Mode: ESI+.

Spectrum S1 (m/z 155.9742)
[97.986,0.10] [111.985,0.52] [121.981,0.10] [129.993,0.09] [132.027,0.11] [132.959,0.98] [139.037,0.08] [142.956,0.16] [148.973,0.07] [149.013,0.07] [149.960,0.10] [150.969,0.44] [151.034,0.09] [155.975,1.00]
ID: Likely inorganic or metal-containing ion. Estimated probability 0.80. RT = 2.5 min

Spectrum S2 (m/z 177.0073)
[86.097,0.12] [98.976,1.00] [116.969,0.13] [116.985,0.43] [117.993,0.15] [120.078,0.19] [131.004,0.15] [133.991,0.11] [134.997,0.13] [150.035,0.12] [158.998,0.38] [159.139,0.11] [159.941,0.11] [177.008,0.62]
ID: Likely inorganic or metal-containing ion. This scan alone may not settle the call. Estimated probability 0.78. RT = 2.4 min

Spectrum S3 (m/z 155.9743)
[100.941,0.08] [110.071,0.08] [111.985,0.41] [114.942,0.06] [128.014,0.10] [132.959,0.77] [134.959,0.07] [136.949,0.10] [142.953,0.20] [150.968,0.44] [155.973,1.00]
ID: Likely inorganic or metal-containing ion. Estimated probability 0.80. RT = 2.4 min

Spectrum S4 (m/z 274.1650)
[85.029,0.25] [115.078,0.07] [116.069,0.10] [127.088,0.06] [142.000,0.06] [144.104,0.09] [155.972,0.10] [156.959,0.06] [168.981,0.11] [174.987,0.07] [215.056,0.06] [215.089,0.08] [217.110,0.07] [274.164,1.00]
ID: No confident match or formula. RT = 2.6 min

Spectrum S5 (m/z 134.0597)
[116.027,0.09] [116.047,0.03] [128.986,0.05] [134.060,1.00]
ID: Best ion formula, uncertain: C8H8NO+. May be an in-source fragment. RT = 2.3 min

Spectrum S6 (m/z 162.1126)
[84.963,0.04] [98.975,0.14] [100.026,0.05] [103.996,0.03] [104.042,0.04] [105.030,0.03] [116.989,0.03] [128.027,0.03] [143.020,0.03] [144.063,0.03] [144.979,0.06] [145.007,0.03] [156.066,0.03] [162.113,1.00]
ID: Best ion formula, uncertain: C7H16NO3+. This scan alone may not settle the call. RT = 2.3 min

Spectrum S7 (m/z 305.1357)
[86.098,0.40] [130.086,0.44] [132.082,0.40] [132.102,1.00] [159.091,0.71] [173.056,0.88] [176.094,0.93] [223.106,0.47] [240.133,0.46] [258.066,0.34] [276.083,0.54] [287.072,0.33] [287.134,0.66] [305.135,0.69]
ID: Low-mass fragments fit 173.056 C6H9N2O4+, 132.102 C6H14NO2+, 130.086 C6H12NO2+. RT = 2.5 min

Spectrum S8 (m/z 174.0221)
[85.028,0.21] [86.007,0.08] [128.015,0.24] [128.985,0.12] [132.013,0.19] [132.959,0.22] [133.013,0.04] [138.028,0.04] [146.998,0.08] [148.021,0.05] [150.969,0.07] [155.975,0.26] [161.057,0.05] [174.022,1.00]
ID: Best ion formula, uncertain: C6H8NO3S+. RT = 2.4 min

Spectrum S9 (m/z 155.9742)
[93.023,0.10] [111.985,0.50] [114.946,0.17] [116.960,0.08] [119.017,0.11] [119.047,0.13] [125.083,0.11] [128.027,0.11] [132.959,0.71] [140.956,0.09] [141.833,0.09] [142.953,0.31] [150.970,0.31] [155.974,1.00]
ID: Likely inorganic or metal-containing ion. Estimated probability 0.80. RT = 2.5 min

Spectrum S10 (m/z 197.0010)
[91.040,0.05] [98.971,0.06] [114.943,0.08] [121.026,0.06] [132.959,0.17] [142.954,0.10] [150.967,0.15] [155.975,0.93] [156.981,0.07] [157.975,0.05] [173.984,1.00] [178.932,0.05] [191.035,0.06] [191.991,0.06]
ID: Likely inorganic or metal-containing ion. Estimated probability 0.80. RT = 2.4 min

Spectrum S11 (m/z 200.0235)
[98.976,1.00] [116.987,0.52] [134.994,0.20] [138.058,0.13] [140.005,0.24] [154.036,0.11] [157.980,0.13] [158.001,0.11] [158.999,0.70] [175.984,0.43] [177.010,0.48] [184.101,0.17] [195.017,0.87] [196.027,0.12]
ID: Likely calcium adduct ion: CaC6H10NO4+. Estimated probability 0.97. RT = 2.3 min

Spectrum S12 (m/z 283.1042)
[131.071,0.04](C6H11O3+ loss of C5H4N4O2) [136.075,0.26](C8H10NO+ loss of C3H5N3O4) [137.044,0.23](C4H9O5+ loss of C7H6N4) [149.016,0.06] [151.061,1.00](C6H7N4O+ loss of C5H8O4) [152.060,0.06] [166.085,0.04] [211.025,0.04] [220.122,0.05] [221.119,0.06] [226.005,0.04] [255.000,0.06] [264.977,0.04] [281.150,0.08]
ID: Best ion formula, uncertain: C11H15N4O5+. Estimated probability 0.55. RT = 2.5 min

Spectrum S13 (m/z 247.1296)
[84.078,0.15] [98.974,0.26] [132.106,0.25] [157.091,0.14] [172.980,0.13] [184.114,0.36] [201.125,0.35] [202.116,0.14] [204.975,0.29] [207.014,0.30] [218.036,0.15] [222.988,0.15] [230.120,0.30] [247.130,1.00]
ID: Precursor loses CH2O2 to 201.125. RT = 2.2 min

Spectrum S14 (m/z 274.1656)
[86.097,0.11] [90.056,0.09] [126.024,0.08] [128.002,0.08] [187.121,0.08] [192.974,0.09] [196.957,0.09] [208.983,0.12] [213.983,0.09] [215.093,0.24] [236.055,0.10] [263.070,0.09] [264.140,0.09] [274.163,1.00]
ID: Precursor loses C3H9N to 215.093. Low-mass fragments fit 86.097 C5H12N+. Possible markers: 86.097 (leucine or isoleucine immonium). RT = 2.3 min

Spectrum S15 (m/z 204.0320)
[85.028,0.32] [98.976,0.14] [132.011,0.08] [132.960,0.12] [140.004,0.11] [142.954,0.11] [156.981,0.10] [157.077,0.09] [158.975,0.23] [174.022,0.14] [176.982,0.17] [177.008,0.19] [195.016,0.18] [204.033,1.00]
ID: Precursor loses CH2O to 174.022, C2H7N to 158.975. Low-mass fragments fit 85.028 C4H5O2+. RT = 2.4 min

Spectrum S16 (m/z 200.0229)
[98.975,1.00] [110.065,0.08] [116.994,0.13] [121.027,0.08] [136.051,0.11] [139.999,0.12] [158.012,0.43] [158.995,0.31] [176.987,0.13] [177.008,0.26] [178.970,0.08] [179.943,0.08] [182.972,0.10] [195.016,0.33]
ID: Likely calcium adduct ion: CaC6H10NO4+. This scan alone may not settle the call. Estimated probability 0.95. RT = 2.3 min

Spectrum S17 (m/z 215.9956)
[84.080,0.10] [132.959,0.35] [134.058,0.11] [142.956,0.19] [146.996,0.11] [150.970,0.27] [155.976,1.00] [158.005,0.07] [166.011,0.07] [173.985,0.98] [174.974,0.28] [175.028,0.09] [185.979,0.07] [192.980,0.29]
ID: Likely inorganic or metal-containing ion. Estimated probability 0.80. RT = 2.5 min

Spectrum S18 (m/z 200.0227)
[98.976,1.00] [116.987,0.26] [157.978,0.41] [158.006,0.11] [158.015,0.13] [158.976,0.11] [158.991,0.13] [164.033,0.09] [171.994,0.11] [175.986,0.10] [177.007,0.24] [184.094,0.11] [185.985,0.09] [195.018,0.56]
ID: Likely calcium adduct ion: CaC6H10NO4+. This scan alone may not settle the call. Estimated probability 0.95. RT = 2.3 min

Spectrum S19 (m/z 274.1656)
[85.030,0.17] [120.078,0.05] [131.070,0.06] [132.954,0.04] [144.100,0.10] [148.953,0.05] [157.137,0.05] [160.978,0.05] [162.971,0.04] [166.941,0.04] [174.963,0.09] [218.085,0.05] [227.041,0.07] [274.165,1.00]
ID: Low-mass fragments fit 131.070 C6H11O3+. RT = 2.6 min

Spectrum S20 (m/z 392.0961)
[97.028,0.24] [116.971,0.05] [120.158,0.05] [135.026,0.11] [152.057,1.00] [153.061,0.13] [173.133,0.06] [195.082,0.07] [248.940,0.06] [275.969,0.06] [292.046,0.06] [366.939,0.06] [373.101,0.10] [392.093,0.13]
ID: Low-mass fragments fit 173.133 C13H17+, 97.028 C5H5O2+. RT = 2.3 min

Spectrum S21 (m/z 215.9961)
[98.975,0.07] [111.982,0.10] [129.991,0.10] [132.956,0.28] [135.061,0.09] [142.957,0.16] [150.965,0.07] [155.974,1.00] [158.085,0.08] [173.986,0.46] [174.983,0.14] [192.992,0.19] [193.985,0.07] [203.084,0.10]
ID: Likely inorganic or metal-containing ion. This scan alone may not settle the call. Estimated probability 0.72. RT = 2.4 min

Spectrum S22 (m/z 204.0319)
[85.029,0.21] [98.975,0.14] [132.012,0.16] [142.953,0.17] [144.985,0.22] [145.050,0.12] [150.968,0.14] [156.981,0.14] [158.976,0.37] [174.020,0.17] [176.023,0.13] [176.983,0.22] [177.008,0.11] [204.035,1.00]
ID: Low-mass fragments fit 85.029 C4H5O2+. RT = 2.3 min

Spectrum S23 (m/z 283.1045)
[126.056,0.04] [130.079,0.03] [136.077,0.07](C8H10NO+ loss of C3H5N3O4) [137.047,0.34](C7H7NO2+•) [137.078,0.05] [151.027,0.03] [151.061,1.00](C6H7N4O+ loss of C5H8O4) [152.062,0.15] [160.048,0.04] [195.167,0.04] [212.032,0.04] [220.120,0.17] [236.100,0.04] [281.155,0.06]
ID: Best ion formula, uncertain: C11H15N4O5+. Estimated probability 0.54. RT = 2.4 min

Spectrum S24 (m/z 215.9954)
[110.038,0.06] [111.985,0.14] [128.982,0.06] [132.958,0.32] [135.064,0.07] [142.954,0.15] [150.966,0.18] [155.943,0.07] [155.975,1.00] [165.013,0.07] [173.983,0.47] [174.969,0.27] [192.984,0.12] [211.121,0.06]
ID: Likely inorganic or metal-containing ion. Estimated probability 0.80. RT = 2.6 min

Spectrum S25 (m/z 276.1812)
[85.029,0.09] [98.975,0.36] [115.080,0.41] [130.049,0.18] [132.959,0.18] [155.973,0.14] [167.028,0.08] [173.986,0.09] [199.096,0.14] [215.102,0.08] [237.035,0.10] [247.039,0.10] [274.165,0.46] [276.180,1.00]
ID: Best ion formula, uncertain: C13H26NO5+. RT = 2.5 min

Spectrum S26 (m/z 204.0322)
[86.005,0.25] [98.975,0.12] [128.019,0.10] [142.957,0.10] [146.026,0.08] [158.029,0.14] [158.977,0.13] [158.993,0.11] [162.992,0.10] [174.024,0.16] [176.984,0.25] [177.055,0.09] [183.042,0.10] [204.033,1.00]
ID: Unknown. RT = 2.4 min

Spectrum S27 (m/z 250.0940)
[84.082,0.06] [98.975,0.12] [100.991,0.04] [128.990,0.04] [136.062,1.00](C5H6N5+ loss of C5H6O3) [137.046,0.13](C5H5N4O+ loss of C5H7NO2) [138.052,0.05] [161.013,0.06] [189.005,0.08] [195.016,0.03] [204.087,0.04] [207.022,0.06] [232.093,0.05] [250.095,1.00](precursor)
ID: C10H12N5O3+; most likely C10H11N5O3 as [M+H]+. No structure assigned. Estimated probability 0.84. RT = 2.3 min

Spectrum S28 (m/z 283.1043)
[90.059,0.05] [119.087,0.05](C9H11+ loss of C2H4N4O5) [120.080,0.06](C8H10N+ loss of C3H5N3O5) [128.071,0.05](C6H10NO2+ loss of C5H5N3O3) [136.059,0.07] [136.076,0.06](C8H10NO+ loss of C3H5N3O4) [137.045,0.23] [142.077,0.04] [151.060,1.00](C5H11O5+ loss of C6H4N4) [152.060,0.11] [165.967,0.05] [175.008,0.07] [220.116,0.12] [268.152,0.05]
ID: Best ion formula, uncertain: C11H15N4O5+. Estimated probability 0.52. RT = 2.4 min

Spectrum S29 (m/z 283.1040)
[111.078,0.06] [120.079,0.10] [136.070,0.12] [143.000,0.06] [151.063,1.00] [152.059,0.17](C7H8N2O2+•) [179.149,0.06] [184.094,0.05] [190.999,0.05] [220.122,0.08] [225.083,0.06] [276.071,0.06] [281.113,0.06] [281.143,0.06]
ID: C11H15N4O5+; most likely C11H14N4O5 as [M+H]+. No structure assigned. This scan alone may not settle the call. Estimated probability 0.74. RT = 2.4 min

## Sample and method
Mass spectrometer: maXis
Study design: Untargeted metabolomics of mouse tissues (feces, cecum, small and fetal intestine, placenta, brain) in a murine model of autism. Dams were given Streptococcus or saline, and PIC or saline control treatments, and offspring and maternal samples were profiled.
Run type: pooled QC
Title: CalTech murine model autism study
